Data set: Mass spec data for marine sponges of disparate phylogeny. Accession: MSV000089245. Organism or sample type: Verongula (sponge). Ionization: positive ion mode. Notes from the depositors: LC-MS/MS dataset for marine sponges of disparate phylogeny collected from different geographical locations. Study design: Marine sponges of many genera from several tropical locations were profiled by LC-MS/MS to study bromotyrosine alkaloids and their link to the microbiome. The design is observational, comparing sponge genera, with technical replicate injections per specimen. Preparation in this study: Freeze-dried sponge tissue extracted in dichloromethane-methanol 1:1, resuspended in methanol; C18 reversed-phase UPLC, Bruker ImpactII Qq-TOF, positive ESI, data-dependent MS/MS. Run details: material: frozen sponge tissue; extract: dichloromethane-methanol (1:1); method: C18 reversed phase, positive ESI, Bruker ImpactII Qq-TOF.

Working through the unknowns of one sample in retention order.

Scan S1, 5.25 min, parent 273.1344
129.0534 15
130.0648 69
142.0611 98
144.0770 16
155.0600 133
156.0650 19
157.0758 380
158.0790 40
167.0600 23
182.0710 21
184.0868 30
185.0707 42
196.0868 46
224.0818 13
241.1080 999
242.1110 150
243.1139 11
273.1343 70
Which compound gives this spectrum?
Ion formula probably C14H17N4O2+. This ion alone may not settle the call.
Assigned peaks: 130.0648 C9H8N+; 142.0611 C5H8N3O2+; 155.0600 C10H7N2+; 157.0758 C10H9N2+; 185.0707 C11H9N2O+ (loss of C3H8N2O); 196.0868 C12H10N3+ (loss of C2H7NO2); 241.1080 C13H13N4O+ (loss of CH4O); 273.1343 C14H17N4O2+ precursor

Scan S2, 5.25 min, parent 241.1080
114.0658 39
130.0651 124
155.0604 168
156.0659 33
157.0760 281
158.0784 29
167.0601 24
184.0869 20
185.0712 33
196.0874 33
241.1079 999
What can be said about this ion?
Ion C13H13N4O+, likely [M+H]+ of C13H12N4O; structure open.
Assigned peaks: 114.0658 C4H8N3O+; 130.0651 C9H8N+; 155.0604 C10H7N2+ (loss of C3H6N2O); 157.0760 C10H9N2+ (loss of C3H4N2O); 167.0601 C11H7N2+ (loss of C2H6N2O); 184.0869 C11H10N3+ (loss of C2H3NO); 185.0712 C11H9N2O+ (loss of C2H4N2); 196.0874 C12H10N3+ (loss of CH3NO); 241.1079 C13H13N4O+ precursor
Possible structures for C13H12N4O [M+H]+ (probability): CN1C(=N)NC(=Cc2c[nH]c3ccccc23)C1=O 0.25; CNc1nc(O)c(C=C2C=Nc3ccccc32)[nH]1 0.19; 5-isoquinolin-4-yl-2-methyliminoimidazolidin-4-one, CN=C1NC(=O)C(c2cncc3ccccc23)N1 0.07; CN1C(=N)NC(=O)C1=Cc1c[nH]c2ccccc12 0.05; none of these 0.44

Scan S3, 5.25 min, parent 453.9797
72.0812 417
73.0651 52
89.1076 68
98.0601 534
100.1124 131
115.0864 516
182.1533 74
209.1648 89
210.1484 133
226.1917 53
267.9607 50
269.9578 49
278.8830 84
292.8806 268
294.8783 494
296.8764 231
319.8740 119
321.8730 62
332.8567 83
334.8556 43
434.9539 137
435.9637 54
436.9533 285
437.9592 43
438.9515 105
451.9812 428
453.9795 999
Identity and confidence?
Reads as inorganic or metal-containing ion.

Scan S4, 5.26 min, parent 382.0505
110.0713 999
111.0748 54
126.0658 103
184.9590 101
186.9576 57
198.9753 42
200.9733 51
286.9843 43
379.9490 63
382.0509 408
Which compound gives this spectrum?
Small ions: 126.0658 C5H8N3O+, 110.0713 C5H8N3+. Commonly read as 110.0713 (histidine immonium), though other structures fit. Formula: undetermined. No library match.

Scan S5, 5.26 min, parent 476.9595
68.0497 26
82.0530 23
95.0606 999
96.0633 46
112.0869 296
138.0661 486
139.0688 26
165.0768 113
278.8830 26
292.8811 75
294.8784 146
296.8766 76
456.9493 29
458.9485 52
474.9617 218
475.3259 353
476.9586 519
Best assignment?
Small ions: 138.0661 C6H8N3O+, 112.0869 C5H10N3+, 95.0606 C5H7N2+. Formula: undetermined. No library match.

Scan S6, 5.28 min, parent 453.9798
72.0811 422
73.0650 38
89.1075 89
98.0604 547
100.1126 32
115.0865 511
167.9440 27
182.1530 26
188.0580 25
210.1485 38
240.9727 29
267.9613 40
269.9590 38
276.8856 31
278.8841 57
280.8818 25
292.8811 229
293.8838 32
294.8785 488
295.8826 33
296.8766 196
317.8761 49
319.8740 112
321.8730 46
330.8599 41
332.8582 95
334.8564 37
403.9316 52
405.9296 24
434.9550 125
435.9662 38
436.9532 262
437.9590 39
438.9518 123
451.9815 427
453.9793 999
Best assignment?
Reads as inorganic or metal-containing ion.

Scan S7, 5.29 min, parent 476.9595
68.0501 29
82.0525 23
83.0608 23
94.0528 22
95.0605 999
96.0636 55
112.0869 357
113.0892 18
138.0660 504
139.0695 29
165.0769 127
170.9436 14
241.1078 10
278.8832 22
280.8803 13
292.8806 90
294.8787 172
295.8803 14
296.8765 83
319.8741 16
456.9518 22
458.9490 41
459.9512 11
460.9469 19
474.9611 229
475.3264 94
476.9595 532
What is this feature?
Small ions: 138.0660 C6H8N3O+, 112.0869 C5H10N3+, 95.0605 C5H7N2+. Formula: undetermined. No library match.

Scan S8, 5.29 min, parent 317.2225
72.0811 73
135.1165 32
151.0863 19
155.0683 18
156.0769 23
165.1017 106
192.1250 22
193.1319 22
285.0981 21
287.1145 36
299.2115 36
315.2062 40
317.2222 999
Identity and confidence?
Ion formula probably C19H29N2O2+.
Assigned peaks: 72.0811 C4H10N+; 135.1165 C10H15+; 151.0863 C8H11N2O+; 165.1017 C9H13N2O+; 299.2115 C19H27N2O+ (loss of H2O); 317.2222 C19H29N2O2+ precursor

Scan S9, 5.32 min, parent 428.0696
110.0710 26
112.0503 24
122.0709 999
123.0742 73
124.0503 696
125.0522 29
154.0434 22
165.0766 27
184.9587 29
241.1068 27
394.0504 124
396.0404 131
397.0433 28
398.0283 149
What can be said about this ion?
Small ions: 124.0503 C5H6N3O+, 122.0709 C6H8N3+. Formula: undetermined. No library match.

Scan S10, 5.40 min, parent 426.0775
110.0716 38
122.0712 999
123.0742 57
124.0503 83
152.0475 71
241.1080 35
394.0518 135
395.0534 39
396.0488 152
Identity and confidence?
Losses from the precursor: CH4O to 394.0518. Small ions: 124.0503 C5H6N3O+, 122.0712 C6H8N3+. Formula: undetermined. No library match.

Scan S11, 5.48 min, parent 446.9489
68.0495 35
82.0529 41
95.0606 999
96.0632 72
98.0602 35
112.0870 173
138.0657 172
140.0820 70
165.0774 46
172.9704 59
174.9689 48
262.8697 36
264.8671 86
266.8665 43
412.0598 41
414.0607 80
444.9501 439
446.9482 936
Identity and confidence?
Small ions: 140.0820 C6H10N3O+, 138.0657 C6H8N3O+, 112.0870 C5H10N3+, 95.0606 C5H7N2+. Formula: undetermined. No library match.

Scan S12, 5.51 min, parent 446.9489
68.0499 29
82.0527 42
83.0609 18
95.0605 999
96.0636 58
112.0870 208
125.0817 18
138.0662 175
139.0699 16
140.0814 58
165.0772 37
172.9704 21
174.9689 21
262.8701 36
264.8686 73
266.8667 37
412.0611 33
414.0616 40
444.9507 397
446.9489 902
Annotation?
Small ions: 140.0814 C6H10N3O+, 138.0662 C6H8N3O+, 112.0870 C5H10N3+, 95.0605 C5H7N2+. Formula: undetermined. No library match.

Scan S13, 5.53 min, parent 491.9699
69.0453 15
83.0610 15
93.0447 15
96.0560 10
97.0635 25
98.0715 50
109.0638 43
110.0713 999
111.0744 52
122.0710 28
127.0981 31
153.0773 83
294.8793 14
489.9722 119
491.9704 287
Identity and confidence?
Small ions: 110.0713 C5H8N3+, 98.0715 C4H8N3+. Commonly read as 110.0713 (histidine immonium), though other structures fit. Formula: undetermined. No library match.

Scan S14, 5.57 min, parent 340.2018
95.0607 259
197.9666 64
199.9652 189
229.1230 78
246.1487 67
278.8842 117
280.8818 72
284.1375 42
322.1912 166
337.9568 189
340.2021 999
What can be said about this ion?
Ion C20H26N3O2+, likely [M+H]+ of C20H25N3O2; structure open.

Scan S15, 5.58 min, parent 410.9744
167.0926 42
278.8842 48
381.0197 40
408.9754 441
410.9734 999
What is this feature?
Reads as inorganic or metal-containing ion. This scan alone may not settle the call.
